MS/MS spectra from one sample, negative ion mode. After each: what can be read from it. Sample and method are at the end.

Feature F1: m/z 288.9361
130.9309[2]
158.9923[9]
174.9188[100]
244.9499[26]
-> Reads as inorganic or metal-containing ion. Observed at 9.3 min. Energy setting: 35.

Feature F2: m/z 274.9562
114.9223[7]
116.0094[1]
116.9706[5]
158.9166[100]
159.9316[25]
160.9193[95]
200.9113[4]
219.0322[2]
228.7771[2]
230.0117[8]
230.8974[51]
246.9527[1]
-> Reads as inorganic or metal-containing ion. Observed at 9.3 min. Energy setting: 35.

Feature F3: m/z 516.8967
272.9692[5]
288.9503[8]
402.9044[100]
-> Reads as inorganic or metal-containing ion. This scan alone may not settle the call. Observed at 9.3 min. Energy setting: 35.

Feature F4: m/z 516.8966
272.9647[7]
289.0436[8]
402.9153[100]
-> Reads as inorganic or metal-containing ion. This scan alone may not settle the call. Observed at 9.4 min. Energy setting: 35.

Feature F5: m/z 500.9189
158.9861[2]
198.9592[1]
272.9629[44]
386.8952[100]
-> Reads as inorganic or metal-containing ion. This scan alone may not settle the call. Observed at 9.4 min. Energy setting: 35.

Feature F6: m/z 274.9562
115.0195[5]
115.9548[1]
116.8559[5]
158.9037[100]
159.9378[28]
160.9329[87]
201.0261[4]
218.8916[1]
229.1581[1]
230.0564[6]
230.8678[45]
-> Reads as inorganic or metal-containing ion. Observed at 9.4 min. Energy setting: 35.

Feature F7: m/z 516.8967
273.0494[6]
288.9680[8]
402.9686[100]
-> Reads as inorganic or metal-containing ion. This scan alone may not settle the call. Observed at 9.4 min. Energy setting: 35.

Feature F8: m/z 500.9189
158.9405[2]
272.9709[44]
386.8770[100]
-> Reads as inorganic or metal-containing ion. This scan alone may not settle the call. Observed at 9.4 min. Energy setting: 35.

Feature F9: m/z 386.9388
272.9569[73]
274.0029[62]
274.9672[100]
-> Reads as inorganic or metal-containing ion. This scan alone may not settle the call. Observed at 9.4 min. Energy setting: 35.

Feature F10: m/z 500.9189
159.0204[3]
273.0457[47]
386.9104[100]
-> Reads as inorganic or metal-containing ion. This scan alone may not settle the call. Observed at 9.4 min. Energy setting: 35.

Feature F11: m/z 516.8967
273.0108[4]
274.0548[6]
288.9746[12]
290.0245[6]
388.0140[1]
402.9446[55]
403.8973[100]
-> Reads as inorganic or metal-containing ion. This scan alone may not settle the call. Observed at 9.4 min. Energy setting: 35.

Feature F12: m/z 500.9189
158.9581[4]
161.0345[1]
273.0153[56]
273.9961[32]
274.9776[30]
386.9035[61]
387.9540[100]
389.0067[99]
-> Reads as inorganic or metal-containing ion. This scan alone may not settle the call. Observed at 9.4 min. Energy setting: 35.

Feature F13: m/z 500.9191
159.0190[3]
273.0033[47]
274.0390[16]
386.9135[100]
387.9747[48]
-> Reads as inorganic or metal-containing ion. This scan alone may not settle the call. Observed at 9.4 min. Energy setting: 35.

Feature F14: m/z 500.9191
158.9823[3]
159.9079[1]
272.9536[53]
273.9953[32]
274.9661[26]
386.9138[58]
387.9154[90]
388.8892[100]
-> Reads as inorganic or metal-containing ion. Observed at 9.5 min. Energy setting: 35.

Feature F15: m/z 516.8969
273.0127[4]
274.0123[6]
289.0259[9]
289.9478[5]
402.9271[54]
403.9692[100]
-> Reads as inorganic or metal-containing ion. Observed at 9.5 min. Energy setting: 35.

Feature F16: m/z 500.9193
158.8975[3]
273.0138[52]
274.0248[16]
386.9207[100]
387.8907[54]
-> Reads as inorganic or metal-containing ion. Observed at 9.5 min. Energy setting: 35.

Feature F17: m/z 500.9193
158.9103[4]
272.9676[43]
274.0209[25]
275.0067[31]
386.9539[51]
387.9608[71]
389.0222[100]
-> Reads as inorganic or metal-containing ion. This scan alone may not settle the call. Observed at 9.5 min. Energy setting: 35.

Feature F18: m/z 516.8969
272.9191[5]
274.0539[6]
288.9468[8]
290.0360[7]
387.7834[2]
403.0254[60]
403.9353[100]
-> Reads as inorganic or metal-containing ion. This scan alone may not settle the call. Observed at 9.5 min. Energy setting: 35.

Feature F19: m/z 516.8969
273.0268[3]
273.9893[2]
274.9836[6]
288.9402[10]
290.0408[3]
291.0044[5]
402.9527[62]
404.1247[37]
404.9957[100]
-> Reads as inorganic or metal-containing ion. This scan alone may not settle the call. Observed at 9.5 min. Energy setting: 35.

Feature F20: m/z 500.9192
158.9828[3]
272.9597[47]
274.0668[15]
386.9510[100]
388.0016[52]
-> Reads as inorganic or metal-containing ion. This scan alone may not settle the call. Observed at 9.5 min. Energy setting: 35.

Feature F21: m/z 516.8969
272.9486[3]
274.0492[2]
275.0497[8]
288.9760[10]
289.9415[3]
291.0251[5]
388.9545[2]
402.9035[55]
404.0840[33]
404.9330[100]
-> Reads as inorganic or metal-containing ion. Observed at 9.5 min. Energy setting: 35.

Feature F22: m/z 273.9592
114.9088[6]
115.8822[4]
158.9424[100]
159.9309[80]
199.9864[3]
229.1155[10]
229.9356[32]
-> Reads as inorganic or metal-containing ion. Observed at 9.5 min. Energy setting: 35.

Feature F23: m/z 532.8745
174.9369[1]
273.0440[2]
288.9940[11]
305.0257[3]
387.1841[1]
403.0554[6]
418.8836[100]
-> Reads as inorganic or metal-containing ion. Observed at 9.5 min. Energy setting: 35.

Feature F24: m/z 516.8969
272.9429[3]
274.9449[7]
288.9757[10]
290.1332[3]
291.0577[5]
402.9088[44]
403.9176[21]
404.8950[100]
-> Reads as inorganic or metal-containing ion. Observed at 9.5 min. Energy setting: 35.

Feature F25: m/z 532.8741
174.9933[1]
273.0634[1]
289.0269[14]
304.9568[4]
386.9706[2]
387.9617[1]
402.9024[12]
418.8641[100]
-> Reads as inorganic or metal-containing ion. This scan alone may not settle the call. Observed at 9.5 min. Energy setting: 35.

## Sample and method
Listed for the study as a whole: Petroselinum crispum, blank sample
Instrument: LTQ-FT (Thermo Fisher Scientific)
Sample: cultivar: Paramount; tissue: shoot; treatment: cultivation shelf grown; organism: Petroselinum crispum
Project: LC-MS analysis of parsley
